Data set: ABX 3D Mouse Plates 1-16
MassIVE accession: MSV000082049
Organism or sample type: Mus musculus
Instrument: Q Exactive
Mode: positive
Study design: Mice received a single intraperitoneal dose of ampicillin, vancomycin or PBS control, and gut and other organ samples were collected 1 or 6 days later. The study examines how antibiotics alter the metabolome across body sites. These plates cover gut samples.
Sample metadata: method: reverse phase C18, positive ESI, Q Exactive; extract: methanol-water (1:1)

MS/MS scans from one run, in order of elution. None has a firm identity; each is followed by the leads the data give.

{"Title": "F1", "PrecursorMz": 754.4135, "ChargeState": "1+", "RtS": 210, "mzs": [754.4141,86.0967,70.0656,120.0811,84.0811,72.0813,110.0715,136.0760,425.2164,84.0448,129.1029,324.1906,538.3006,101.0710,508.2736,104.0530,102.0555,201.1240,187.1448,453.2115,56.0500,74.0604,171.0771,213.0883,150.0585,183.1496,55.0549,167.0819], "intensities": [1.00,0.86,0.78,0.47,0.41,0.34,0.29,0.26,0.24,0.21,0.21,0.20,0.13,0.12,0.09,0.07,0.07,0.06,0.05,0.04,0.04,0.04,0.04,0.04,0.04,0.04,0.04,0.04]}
Tentative composition C36H57N7NaO9+. Another ion of the same compound would help confirm this.
Annotated peaks: 55.0549 C4H7+; 56.0500 C3H6N+; 70.0656 C4H8N+; 72.0813 C4H10N+; 74.0604 C3H8NO+; 84.0448 C4H6NO+; 84.0811 C5H10N+; 86.0967 C5H12N+; 101.0710 C4H9N2O+; 102.0555 C4H8NO2+; 110.0715 C5H8N3+; 120.0811 C8H10N+; 129.1029 C6H13N2O+; 136.0760 C8H10NO+; 167.0819 C8H11N2O2+; 171.0771 C7H11N2O3+; 183.1496 C10H19N2O+; 187.1448 C9H19N2O2+; 201.1240 C9H17N2O3+; 754.4141 C36H57N7NaO9+ precursor

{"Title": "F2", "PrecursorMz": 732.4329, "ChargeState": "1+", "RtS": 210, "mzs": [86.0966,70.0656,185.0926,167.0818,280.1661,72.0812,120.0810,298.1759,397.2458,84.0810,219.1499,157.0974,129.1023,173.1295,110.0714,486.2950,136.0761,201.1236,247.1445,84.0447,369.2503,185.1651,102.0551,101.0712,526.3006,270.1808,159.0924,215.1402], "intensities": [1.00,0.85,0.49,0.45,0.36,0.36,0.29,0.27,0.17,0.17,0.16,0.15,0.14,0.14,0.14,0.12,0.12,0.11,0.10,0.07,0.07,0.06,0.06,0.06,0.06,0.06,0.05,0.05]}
Likely formula C36H57N7O9 ([M+H]+, ion C36H58N7O9+). This scan alone may not settle the call.
Annotated peaks: 70.0656 C4H8N+; 72.0812 C4H10N+; 84.0447 C4H6NO+; 84.0810 C5H10N+; 86.0966 C5H12N+; 101.0712 C4H9N2O+; 102.0551 C4H8NO2+; 110.0714 C5H8N3+; 120.0810 C8H10N+; 129.1023 C6H13N2O+; 136.0761 C8H10NO+; 157.0974 C7H13N2O2+; 159.0924 C10H11N2+; 167.0818 C8H11N2O2+; 173.1295 C8H17N2O2+; 185.0926 C8H13N2O3+; 185.1651 C10H21N2O+; 201.1236 C9H17N2O3+; 215.1402 C10H19N2O3+; 219.1499 C13H19N2O+; 247.1445 C14H19N2O2+; 270.1808 C13H24N3O3+; 280.1661 C14H22N3O3+; 298.1759 C14H24N3O4+; 397.2458 C19H33N4O5+

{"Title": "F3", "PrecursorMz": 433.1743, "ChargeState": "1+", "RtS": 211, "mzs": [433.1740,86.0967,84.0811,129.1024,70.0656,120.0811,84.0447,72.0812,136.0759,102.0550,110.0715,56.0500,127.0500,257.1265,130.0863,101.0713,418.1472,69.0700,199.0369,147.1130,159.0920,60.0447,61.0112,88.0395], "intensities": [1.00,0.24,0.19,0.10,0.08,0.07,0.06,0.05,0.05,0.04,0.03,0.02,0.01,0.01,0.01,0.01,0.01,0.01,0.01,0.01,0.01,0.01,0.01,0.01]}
Tentative composition C23H26N2NaO5+.
Annotated peaks: 56.0500 C3H6N+; 69.0700 C5H9+; 70.0656 C4H8N+; 72.0812 C4H10N+; 84.0447 C4H6NO+; 84.0811 C5H10N+; 86.0967 C5H12N+; 101.0713 C4H9N2O+; 102.0550 C4H8NO2+; 120.0811 C8H10N+; 127.0500 C5H7N2O2+; 129.1024 C6H13N2O+; 130.0863 C6H12NO2+; 136.0759 C8H10NO+; 199.0369 C10H8NaO3+; 257.1265 C13H18N2NaO2+; 433.1740 C23H26N2NaO5+ precursor

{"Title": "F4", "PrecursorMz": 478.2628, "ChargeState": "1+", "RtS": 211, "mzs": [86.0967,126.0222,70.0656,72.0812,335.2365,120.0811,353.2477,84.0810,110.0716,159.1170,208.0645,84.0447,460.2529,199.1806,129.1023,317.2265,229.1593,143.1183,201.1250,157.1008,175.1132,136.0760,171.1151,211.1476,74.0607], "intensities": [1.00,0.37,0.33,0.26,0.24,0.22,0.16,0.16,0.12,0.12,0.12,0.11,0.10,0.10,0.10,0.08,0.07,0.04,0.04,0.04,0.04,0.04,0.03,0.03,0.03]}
Tentative composition C26H40NO5S+.
Annotated peaks: 70.0656 C4H8N+; 72.0812 C4H10N+; 84.0447 C4H6NO+; 84.0810 C5H10N+; 86.0967 C5H12N+; 120.0811 C8H10N+; 126.0222 C2H8NO3S+; 159.1170 C12H15+; 208.0645 C7H14NO4S+; 229.1593 C16H21O+; 317.2265 C24H29+; 335.2365 C24H31O+; 353.2477 C24H33O2+; 460.2529 C26H38NO4S+ (loss of H2O)

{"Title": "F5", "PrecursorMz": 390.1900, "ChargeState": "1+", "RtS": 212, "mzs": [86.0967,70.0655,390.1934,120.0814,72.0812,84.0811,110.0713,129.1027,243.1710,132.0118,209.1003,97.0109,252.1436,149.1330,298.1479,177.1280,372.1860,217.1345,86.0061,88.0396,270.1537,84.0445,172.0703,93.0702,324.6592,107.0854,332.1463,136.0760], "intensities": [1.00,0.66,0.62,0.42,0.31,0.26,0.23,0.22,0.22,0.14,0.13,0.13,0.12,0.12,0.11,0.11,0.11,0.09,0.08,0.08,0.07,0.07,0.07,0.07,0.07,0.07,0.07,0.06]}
Small ions: 149.1330 C11H17+, 136.0760 C8H10NO+, 129.1027 C6H13N2O+, 120.0814 C8H10N+, 110.0713 C5H8N3+, 107.0854 C8H11+, 93.0702 C7H9+, 88.0396 C3H6NO2+, 86.0967 C5H12N+, 84.0811 C5H10N+, 84.0445 C4H6NO+, 72.0812 C4H10N+, 70.0655 C4H8N+.

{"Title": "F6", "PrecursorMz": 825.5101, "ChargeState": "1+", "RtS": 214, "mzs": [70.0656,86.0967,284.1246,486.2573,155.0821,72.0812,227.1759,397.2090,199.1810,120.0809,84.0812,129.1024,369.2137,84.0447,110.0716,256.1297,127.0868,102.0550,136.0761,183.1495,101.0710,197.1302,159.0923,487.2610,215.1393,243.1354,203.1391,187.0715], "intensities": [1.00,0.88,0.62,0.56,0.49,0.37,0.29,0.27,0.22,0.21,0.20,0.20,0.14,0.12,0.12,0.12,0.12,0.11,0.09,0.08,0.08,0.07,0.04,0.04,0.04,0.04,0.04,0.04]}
Tentative composition C39H69N8O11+. This scan alone may not settle the call.
Annotated peaks: 70.0656 C4H8N+; 72.0812 C4H10N+; 84.0447 C4H6NO+; 84.0812 C5H10N+; 86.0967 C5H12N+; 101.0710 C4H9N2O+; 102.0550 C4H8NO2+; 110.0716 C5H8N3+; 120.0809 C8H10N+; 127.0868 C6H11N2O+; 129.1024 C6H13N2O+; 136.0761 C8H10NO+; 155.0821 C7H11N2O2+; 159.0923 C10H11N2+; 183.1495 C10H19N2O+; 199.1810 C11H23N2O+; 215.1393 C10H19N2O3+; 227.1759 C12H23N2O2+; 256.1297 C11H18N3O4+; 284.1246 C12H18N3O5+; 486.2573 C21H36N5O8+

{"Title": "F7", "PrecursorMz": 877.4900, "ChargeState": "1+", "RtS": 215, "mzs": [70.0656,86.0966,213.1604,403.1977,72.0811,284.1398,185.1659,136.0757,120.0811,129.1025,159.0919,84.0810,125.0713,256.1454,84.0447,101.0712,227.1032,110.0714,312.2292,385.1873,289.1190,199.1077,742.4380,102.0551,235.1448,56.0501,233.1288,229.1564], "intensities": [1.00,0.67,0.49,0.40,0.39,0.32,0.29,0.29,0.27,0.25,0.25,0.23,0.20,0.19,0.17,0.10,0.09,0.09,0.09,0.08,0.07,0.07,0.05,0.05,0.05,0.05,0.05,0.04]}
Small ions: 159.0919 C10H11N2+, 136.0757 C8H10NO+, 129.1025 C6H13N2O+, 125.0713 C6H9N2O+, 120.0811 C8H10N+, 110.0714 C5H8N3+, 102.0551 C4H8NO2+, 101.0712 C4H9N2O+, 86.0966 C5H12N+, 84.0810 C5H10N+, 84.0447 C4H6NO+, 72.0811 C4H10N+, 70.0656 C4H8N+.

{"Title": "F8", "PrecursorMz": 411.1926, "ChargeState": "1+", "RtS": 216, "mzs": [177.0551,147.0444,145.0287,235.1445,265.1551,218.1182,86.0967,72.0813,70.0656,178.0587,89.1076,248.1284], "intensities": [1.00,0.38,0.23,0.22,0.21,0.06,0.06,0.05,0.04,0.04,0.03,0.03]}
Likely COc1cc(C=CC(=O)NCCCCNC(=O)C=Cc2ccc(O)cc2)ccc1O (C23H26N2O5, [M+H]+).
Annotated peaks: 72.0813 C4H10N+; 86.0967 C5H12N+; 145.0287 C9H5O2+; 147.0444 C9H7O2+ coumaroyl acylium; 177.0551 C10H9O3+ feruloyl acylium; 218.1182 C13H16NO2+ (*CCCCNC(=O)C=Cc1ccc(O)cc1); 235.1445 C13H19N2O2+ (*NCCCCNC(=O)C=Cc1ccc(O)cc1); 265.1551 C14H21N2O3+
Structure candidates for C23H26N2O5 [M+H]+, most likely first: COc1cc(C=CC(=O)NCCCCNC(=O)C=Cc2ccc(O)cc2)ccc1O 72%; Coumaroyl feruloylputrescine, COc1cc(C=CC(=O)N(CCCCN)C(=O)C=Cc2ccc(O)cc2)ccc1O 4%; other 24%

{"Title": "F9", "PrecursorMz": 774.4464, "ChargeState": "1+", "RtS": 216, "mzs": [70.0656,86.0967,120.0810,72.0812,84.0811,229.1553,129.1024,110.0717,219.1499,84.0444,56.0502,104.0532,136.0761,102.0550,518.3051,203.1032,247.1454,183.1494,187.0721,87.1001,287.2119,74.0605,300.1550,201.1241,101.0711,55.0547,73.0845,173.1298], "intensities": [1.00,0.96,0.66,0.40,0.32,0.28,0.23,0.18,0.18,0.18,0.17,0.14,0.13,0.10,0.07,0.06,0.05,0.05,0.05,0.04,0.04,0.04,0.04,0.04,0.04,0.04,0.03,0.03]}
Small ions: 136.0761 C8H10NO+, 129.1024 C6H13N2O+, 120.0810 C8H10N+, 110.0717 C5H8N3+, 102.0550 C4H8NO2+, 86.0967 C5H12N+, 84.0811 C5H10N+, 84.0444 C4H6NO+, 72.0812 C4H10N+, 70.0656 C4H8N+, 56.0502 C3H6N+.

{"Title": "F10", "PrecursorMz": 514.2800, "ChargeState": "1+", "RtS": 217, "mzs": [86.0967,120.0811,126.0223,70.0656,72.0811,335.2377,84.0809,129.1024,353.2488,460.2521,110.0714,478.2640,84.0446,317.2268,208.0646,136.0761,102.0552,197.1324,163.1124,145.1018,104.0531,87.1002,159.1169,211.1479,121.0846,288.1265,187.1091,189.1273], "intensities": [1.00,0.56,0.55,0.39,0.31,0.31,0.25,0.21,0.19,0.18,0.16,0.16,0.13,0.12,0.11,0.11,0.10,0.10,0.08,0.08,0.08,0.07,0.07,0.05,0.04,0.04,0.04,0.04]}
Small ions: 163.1124 C11H15O+, 159.1169 C12H15+, 145.1018 C11H13+, 136.0761 C8H10NO+, 129.1024 C6H13N2O+, 120.0811 C8H10N+, 110.0714 C5H8N3+, 102.0552 C4H8NO2+, 86.0967 C5H12N+, 84.0809 C5H10N+, 84.0446 C4H6NO+, 72.0811 C4H10N+, 70.0656 C4H8N+.

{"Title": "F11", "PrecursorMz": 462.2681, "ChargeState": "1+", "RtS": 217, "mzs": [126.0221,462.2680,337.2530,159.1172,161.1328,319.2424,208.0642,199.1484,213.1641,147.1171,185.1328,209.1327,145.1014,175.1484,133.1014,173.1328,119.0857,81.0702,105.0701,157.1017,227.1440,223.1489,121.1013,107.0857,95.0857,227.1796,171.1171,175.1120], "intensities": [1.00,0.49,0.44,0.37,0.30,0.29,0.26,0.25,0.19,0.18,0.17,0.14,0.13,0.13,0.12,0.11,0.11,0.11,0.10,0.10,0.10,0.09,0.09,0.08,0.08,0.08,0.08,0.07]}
Tentative composition C26H40NO4S+.
Annotated peaks: 81.0702 C6H9+; 95.0857 C7H11+; 105.0701 C8H9+; 107.0857 C8H11+; 119.0857 C9H11+; 121.1013 C9H13+; 126.0221 C2H8NO3S+; 133.1014 C10H13+; 145.1014 C11H13+; 147.1171 C11H15+; 157.1017 C12H13+; 159.1172 C12H15+; 161.1328 C12H17+; 171.1171 C13H15+; 173.1328 C13H17+; 175.1120 C12H15O+; 175.1484 C13H19+; 185.1328 C14H17+; 199.1484 C15H19+; 208.0642 C7H14NO4S+; 209.1327 C16H17+; 213.1641 C16H21+; 223.1489 C17H19+; 227.1440 C16H19O+; 227.1796 C17H23+; 319.2424 C24H31+; 337.2530 C24H33O+; 462.2680 C26H40NO4S+ precursor

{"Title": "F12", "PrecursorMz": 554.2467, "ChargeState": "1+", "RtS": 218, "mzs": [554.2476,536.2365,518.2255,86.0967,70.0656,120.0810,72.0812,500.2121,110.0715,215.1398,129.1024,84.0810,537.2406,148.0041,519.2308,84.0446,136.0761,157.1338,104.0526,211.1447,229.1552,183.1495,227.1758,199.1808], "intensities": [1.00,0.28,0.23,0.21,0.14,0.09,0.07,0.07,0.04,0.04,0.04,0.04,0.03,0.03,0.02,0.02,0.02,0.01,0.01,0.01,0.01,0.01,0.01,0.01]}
Losses from the precursor: H2O to 536.2365, 2 H2O to 518.2255. Small ions: 136.0761 C8H10NO+, 129.1024 C6H13N2O+, 120.0810 C8H10N+, 110.0715 C5H8N3+, 86.0967 C5H12N+, 84.0810 C5H10N+, 84.0446 C4H6NO+, 72.0812 C4H10N+, 70.0656 C4H8N+.

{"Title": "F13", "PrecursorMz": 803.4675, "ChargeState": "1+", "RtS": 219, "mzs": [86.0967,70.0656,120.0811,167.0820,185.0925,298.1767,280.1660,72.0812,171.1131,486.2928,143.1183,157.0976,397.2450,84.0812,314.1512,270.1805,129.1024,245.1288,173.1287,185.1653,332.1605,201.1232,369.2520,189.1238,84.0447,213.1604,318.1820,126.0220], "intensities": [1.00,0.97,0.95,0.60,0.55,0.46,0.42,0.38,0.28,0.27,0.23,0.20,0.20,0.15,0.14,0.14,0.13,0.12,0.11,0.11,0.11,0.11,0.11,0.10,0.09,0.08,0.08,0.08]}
Tentative composition C39H63N8O10+.
Annotated peaks: 70.0656 C4H8N+; 72.0812 C4H10N+; 84.0447 C4H6NO+; 84.0812 C5H10N+; 86.0967 C5H12N+; 120.0811 C8H10N+; 129.1024 C6H13N2O+; 143.1183 C7H15N2O+; 157.0976 C7H13N2O2+; 167.0820 C8H11N2O2+; 171.1131 C8H15N2O2+; 173.1287 C8H17N2O2+; 185.0925 C8H13N2O3+; 185.1653 C10H21N2O+; 189.1238 C8H17N2O3+; 201.1232 C9H17N2O3+; 213.1604 C11H21N2O2+; 245.1288 C14H17N2O2+; 270.1805 C11H22N6O2+•; 280.1660 C14H22N3O3+; 298.1767 C14H24N3O4+; 314.1512 C17H20N3O3+; 318.1820 C17H24N3O3+; 332.1605 C17H22N3O4+; 369.2520 C19H29N8+; 486.2928 C22H40N5O7+

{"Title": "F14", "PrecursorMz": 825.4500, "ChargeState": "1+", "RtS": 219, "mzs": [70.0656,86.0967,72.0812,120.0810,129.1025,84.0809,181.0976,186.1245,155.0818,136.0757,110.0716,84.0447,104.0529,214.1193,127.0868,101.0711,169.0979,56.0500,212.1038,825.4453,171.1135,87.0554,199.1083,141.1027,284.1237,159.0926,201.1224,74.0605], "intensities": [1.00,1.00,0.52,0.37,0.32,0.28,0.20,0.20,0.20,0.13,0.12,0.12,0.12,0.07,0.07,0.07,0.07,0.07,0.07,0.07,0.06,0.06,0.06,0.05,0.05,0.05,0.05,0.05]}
Tentative composition C41H61N8O10+. This scan alone may not settle the call.
Annotated peaks: 56.0500 C3H6N+; 70.0656 C4H8N+; 72.0812 C4H10N+; 74.0605 C3H8NO+; 84.0447 C4H6NO+; 84.0809 C5H10N+; 86.0967 C5H12N+; 87.0554 C3H7N2O+; 101.0711 C4H9N2O+; 110.0716 C5H8N3+; 120.0810 C8H10N+; 127.0868 C6H11N2O+; 129.1025 C6H13N2O+; 136.0757 C8H10NO+; 141.1027 C7H13N2O+; 155.0818 C7H11N2O2+; 159.0926 C10H11N2+; 169.0979 C8H13N2O2+; 171.1135 C8H15N2O2+; 181.0976 C9H13N2O2+; 186.1245 C8H16N3O2+; 199.1083 C9H15N2O3+; 212.1038 C9H14N3O3+; 214.1193 C9H16N3O3+; 284.1237 C12H18N3O5+; 825.4453 C41H61N8O10+ precursor

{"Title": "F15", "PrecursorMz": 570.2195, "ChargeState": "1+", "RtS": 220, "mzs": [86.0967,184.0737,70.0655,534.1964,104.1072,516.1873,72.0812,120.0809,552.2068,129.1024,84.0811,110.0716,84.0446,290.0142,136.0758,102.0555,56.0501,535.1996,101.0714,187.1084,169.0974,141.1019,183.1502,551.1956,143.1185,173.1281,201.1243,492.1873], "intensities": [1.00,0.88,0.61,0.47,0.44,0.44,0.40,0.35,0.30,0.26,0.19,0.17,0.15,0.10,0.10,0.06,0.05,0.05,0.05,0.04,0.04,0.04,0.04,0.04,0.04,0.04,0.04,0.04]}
Losses from the precursor: 3 H2O to 516.1873. Small ions: 136.0758 C8H10NO+, 129.1024 C6H13N2O+, 120.0809 C8H10N+, 110.0716 C5H8N3+, 104.1072 C5H14NO+, 102.0555 C4H8NO2+, 86.0967 C5H12N+, 84.0811 C5H10N+, 84.0446 C4H6NO+, 72.0812 C4H10N+, 70.0655 C4H8N+, 56.0501 C3H6N+.

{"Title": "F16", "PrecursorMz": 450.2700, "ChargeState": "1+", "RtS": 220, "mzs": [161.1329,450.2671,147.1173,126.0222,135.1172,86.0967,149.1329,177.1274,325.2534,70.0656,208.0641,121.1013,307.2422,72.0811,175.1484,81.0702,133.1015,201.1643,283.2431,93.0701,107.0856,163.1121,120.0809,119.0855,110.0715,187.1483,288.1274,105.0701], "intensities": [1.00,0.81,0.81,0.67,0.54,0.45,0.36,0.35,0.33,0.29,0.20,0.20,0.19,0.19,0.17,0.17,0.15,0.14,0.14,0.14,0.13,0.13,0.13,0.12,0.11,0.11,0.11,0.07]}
[M+H-2H2O]+ of C25H43NO6S; a weak lead is CC(CC(=O)NCCS(=O)(=O)O)C1CCC2C3C(O)CC4CC(O)CCC4(C)C3CCC12C or something close to it. Class: Steroids and steroid derivatives.
Annotated peaks: 70.0656 C4H8N+; 72.0811 C4H10N+; 81.0702 C6H9+; 86.0967 C5H12N+; 93.0701 C7H9+; 105.0701 C8H9+; 107.0856 C8H11+; 119.0855 C9H11+; 120.0809 C8H10N+; 121.1013 C9H13+; 126.0222 C2H8NO3S+; 133.1015 C10H13+; 135.1172 C10H15+; 147.1173 C11H15+; 149.1329 C11H17+; 161.1329 C12H17+; 163.1121 C11H15O+; 175.1484 C13H19+; 177.1274 C12H17O+; 187.1483 C14H19+; 201.1643 C15H21+; 208.0641 C7H14NO4S+; 283.2431 C21H31+; 288.1274 C13H22NO4S+; 307.2422 C23H31+; 325.2534 C23H33O+; 450.2671 C25H40NO4S+ precursor

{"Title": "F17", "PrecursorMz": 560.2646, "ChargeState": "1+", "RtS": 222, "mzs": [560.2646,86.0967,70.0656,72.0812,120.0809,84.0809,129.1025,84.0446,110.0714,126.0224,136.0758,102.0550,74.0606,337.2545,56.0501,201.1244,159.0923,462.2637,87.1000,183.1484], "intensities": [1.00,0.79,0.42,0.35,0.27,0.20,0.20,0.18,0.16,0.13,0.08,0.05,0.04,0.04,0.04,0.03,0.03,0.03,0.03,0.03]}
Small ions: 136.0758 C8H10NO+, 129.1025 C6H13N2O+, 120.0809 C8H10N+, 110.0714 C5H8N3+, 102.0550 C4H8NO2+, 86.0967 C5H12N+, 84.0809 C5H10N+, 84.0446 C4H6NO+, 74.0606 C3H8NO+, 72.0812 C4H10N+, 70.0656 C4H8N+.

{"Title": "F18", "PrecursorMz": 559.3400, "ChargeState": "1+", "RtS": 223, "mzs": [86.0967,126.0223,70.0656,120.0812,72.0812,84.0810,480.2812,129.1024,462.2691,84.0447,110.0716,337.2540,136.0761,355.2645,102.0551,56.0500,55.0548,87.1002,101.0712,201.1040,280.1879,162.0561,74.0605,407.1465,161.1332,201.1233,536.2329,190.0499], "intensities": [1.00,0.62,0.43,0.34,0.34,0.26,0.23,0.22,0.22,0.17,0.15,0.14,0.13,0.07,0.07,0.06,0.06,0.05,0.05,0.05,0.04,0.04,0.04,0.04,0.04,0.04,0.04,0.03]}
Small ions: 136.0761 C8H10NO+, 129.1024 C6H13N2O+, 120.0812 C8H10N+, 110.0716 C5H8N3+, 102.0551 C4H8NO2+, 86.0967 C5H12N+, 84.0810 C5H10N+, 84.0447 C4H6NO+, 72.0812 C4H10N+, 70.0656 C4H8N+, 56.0500 C3H6N+, 55.0548 C4H7+.

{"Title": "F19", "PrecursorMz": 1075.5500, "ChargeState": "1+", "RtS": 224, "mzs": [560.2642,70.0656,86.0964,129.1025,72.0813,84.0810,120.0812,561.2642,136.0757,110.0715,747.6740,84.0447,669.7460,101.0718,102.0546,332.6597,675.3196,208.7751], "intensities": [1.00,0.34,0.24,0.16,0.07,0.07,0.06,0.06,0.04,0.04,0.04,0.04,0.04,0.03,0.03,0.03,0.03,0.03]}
Small ions: 129.1025 C6H13N2O+, 120.0812 C8H10N+, 86.0964 C5H12N+, 84.0810 C5H10N+, 72.0813 C4H10N+, 70.0656 C4H8N+.
